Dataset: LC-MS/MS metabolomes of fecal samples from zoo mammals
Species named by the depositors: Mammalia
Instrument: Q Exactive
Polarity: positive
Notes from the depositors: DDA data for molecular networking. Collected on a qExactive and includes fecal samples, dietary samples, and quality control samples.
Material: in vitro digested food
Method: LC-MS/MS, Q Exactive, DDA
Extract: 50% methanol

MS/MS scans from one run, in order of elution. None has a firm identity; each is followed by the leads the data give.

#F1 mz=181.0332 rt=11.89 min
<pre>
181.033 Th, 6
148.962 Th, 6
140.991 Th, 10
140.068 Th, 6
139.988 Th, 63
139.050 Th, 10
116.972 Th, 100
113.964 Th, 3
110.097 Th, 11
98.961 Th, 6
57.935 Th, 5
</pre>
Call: Not annotated.

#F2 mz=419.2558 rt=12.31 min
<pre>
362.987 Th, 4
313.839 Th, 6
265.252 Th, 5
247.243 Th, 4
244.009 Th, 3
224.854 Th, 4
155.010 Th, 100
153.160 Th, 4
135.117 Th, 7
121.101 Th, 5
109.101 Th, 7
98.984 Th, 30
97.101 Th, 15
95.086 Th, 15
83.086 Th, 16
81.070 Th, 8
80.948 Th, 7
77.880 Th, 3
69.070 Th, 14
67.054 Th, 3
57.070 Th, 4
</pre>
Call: Ion formula C21H40O6P+; adduct and structure open. Likely class: Glycerophospholipids. (p = 0.95).
Assigned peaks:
  69.070 = C5H9+
  81.070 = C6H9+
  83.086 = C6H11+
  95.086 = C7H11+
  97.101 = C7H13+
  98.984 = H4O4P+
  109.101 = C8H13+
  121.101 = C9H13+
  135.117 = C10H15+
  155.010 = C3H8O5P+
  247.243 = C18H31+
  265.252 = C18H33O+

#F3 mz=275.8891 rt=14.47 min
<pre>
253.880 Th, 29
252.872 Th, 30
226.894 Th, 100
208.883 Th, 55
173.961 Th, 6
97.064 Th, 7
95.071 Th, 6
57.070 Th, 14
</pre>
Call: Likely inorganic or metal-containing ion. (p = 0.80)

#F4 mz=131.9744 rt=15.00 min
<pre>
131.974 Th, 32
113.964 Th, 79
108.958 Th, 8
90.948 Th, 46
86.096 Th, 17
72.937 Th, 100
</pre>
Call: Likely inorganic or metal-containing ion. (p = 0.80)
